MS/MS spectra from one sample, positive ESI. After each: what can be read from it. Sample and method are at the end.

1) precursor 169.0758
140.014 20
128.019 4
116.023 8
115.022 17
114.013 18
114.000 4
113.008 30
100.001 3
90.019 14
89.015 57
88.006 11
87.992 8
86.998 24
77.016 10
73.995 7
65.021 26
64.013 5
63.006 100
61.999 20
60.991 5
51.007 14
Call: Ion formula C11H9N2+; adduct and structure open. A better scan would help confirm this. Some main peaks are unassigned, so the spectrum may be mixed. It comes off at 63 s.

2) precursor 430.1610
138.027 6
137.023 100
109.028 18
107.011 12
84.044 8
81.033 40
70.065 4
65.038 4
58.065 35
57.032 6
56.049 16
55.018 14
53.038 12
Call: Fragments with one fitting formula: 58.065 C3H8N+, 56.049 C3H6N+, 55.018 C3H3O+. Formula candidates: C21H24N3O7+ 0.13. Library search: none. It comes off at 65 s.

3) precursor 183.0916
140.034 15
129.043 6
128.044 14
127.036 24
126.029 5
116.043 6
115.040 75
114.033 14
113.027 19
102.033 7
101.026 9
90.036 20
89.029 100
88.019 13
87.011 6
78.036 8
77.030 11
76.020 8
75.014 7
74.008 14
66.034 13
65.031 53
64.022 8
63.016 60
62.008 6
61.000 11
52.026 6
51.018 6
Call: Best ion formula, uncertain: C12H11N2+. A better scan would help confirm this. Some main peaks are unassigned, so the spectrum may be mixed. It comes off at 66 s.

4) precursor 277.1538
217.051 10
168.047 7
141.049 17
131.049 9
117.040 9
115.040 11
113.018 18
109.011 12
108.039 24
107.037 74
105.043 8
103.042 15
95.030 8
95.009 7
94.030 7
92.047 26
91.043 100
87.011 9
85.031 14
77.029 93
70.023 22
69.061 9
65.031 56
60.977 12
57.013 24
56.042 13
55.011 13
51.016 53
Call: Ion formula C15H21N2O3+; adduct and structure open. A better scan would help confirm this. Some main peaks are unassigned, so the spectrum may be mixed. It comes off at 67 s.

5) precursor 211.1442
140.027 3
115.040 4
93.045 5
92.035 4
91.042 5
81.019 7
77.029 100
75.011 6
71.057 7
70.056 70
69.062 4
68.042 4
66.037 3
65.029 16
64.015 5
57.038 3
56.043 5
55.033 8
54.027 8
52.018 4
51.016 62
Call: Best ion formula, uncertain: C11H19N2O2+. A better scan would help confirm this. Some main peaks are unassigned, so the spectrum may be mixed. It comes off at 68 s.

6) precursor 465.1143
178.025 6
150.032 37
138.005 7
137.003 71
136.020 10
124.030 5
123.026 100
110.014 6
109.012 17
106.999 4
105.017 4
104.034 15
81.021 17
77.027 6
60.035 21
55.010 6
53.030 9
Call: Best ion formula, uncertain: C20H21N2O11+. A better scan would help confirm this. Some main peaks are unassigned, so the spectrum may be mixed. It comes off at 70 s.

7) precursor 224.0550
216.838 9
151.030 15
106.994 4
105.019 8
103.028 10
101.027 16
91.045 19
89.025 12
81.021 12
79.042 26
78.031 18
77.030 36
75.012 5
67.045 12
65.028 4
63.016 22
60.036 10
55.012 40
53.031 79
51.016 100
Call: Ion formula C10H10NO5+; adduct and structure open. A better scan would help confirm this. Some main peaks are unassigned, so the spectrum may be mixed. It comes off at 70 s.

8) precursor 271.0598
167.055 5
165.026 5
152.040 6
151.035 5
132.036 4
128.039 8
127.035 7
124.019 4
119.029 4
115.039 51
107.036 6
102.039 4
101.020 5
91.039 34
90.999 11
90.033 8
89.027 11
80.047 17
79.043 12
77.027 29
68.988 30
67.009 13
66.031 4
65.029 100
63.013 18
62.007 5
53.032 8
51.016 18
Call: Ion formula C15H11O5+; adduct and structure open. A better scan would help confirm this. Some main peaks are unassigned, so the spectrum may be mixed. It comes off at 72 s.

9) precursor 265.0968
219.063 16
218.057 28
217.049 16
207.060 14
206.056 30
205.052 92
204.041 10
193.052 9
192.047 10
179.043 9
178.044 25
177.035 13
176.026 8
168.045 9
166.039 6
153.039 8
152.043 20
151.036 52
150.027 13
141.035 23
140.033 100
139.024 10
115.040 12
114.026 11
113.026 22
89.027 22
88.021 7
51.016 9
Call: Ion formula C16H13N2O2+; adduct and structure open. A better scan would help confirm this. Some main peaks are unassigned, so the spectrum may be mixed. It comes off at 74 s.

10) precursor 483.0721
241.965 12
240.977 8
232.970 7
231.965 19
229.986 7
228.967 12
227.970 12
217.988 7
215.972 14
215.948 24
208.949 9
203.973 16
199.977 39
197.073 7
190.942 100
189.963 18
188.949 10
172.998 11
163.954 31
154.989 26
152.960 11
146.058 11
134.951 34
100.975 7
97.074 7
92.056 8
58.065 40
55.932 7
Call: Reads as inorganic or metal-containing ion. It comes off at 74 s.

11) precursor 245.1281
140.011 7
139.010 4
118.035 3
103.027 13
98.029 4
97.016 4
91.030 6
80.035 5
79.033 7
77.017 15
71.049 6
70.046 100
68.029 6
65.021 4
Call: Best ion formula, uncertain: C14H17N2O2+. A better scan would help confirm this. Some main peaks are unassigned, so the spectrum may be mixed. It comes off at 76 s.

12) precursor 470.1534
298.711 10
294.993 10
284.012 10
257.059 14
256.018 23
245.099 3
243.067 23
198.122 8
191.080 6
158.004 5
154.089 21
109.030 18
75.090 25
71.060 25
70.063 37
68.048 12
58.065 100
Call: Fragments with one fitting formula: 75.090 C3H11N2+, 71.060 C3H7N2+, 58.065 C3H8N+. Formula: undetermined. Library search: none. It comes off at 78 s.

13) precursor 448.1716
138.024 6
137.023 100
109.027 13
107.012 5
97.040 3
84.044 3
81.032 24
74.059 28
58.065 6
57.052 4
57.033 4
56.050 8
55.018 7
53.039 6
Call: Fragments with one fitting formula: 74.059 C3H8NO+, 58.065 C3H8N+, 56.050 C3H6N+, 55.018 C3H3O+, 53.039 C4H5+. Formula candidates: C19H31NO9P+ 0.26. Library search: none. It comes off at 79 s.

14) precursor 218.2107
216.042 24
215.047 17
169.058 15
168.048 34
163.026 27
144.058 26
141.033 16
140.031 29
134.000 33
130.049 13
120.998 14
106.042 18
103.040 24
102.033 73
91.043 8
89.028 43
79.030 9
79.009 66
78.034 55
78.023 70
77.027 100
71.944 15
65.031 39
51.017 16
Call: Best ion formula, uncertain: C12H28NO2+. A better scan would help confirm this. Some main peaks are unassigned, so the spectrum may be mixed. It comes off at 82 s.

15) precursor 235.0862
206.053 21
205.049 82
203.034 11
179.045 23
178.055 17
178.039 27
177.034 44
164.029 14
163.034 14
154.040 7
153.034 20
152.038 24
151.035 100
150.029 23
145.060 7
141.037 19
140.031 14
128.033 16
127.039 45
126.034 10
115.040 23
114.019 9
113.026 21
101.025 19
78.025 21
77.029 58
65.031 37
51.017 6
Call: Best ion formula, uncertain: C15H11N2O+. A better scan would help confirm this. Some main peaks are unassigned, so the spectrum may be mixed. It comes off at 84 s.

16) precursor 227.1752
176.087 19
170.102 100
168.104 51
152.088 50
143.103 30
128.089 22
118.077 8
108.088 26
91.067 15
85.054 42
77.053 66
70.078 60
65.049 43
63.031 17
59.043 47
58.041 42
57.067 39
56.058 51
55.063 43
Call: Best ion formula, uncertain: C12H23N2O2+. A better scan would help confirm this. Some main peaks are unassigned, so the spectrum may be mixed. It comes off at 85 s.

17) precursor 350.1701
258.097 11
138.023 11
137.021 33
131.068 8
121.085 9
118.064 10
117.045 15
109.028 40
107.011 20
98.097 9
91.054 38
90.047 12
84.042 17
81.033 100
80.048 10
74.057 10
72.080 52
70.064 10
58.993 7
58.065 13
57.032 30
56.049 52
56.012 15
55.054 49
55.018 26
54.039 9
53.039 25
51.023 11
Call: Fragments with one fitting formula: 121.085 C5H13O3+, 98.097 C6H12N+, 72.080 C4H10N+, 70.064 C4H8N+, 58.065 C3H8N+, 57.032 C3H5O+, 56.049 C3H6N+, 56.012 C2H2NO+, 55.054 C4H7+, 55.018 C3H3O+, 53.039 C4H5+. Formula candidates: C17H24N3O5+ 0.30. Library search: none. It comes off at 86 s.

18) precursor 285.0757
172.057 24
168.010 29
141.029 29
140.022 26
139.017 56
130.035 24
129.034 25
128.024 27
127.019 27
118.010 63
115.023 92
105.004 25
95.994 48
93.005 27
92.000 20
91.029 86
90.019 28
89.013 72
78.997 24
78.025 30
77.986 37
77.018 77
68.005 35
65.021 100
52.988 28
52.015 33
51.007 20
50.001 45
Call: Ion formula C16H13O5+; adduct and structure open. A better scan would help confirm this. Some main peaks are unassigned, so the spectrum may be mixed. It comes off at 90 s.

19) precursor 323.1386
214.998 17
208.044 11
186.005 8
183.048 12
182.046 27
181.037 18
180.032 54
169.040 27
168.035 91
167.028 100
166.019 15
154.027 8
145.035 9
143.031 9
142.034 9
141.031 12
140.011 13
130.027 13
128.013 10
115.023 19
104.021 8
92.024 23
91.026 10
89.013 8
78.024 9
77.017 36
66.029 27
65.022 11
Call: Best ion formula, uncertain: C19H19N2O3+. This ion alone may not settle the call. Some main peaks are unassigned, so the spectrum may be mixed. It comes off at 96 s.

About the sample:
Organism: Antarctic bacteria
MS platform: Agilent QTOF
Preparation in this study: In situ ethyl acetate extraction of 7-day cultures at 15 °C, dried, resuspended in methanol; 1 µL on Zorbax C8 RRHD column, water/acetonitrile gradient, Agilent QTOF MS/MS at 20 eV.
Medium: IMA
Project: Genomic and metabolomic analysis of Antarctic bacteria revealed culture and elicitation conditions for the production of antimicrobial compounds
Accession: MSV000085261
